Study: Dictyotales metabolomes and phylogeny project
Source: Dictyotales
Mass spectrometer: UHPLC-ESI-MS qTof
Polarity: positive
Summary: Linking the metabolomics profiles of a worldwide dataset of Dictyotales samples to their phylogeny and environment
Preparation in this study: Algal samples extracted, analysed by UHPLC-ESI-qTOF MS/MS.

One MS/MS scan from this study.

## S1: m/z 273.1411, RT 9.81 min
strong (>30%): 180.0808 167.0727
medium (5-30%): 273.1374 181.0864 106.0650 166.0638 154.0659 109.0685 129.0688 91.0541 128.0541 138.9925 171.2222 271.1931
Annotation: Ranked ion formulas (unconfirmed): C16H21N2S+ 0.34. Fragments with one fitting formula: 154.0659 C11H8N+, 106.0650 C7H8N+, 91.0541 C7H7+.
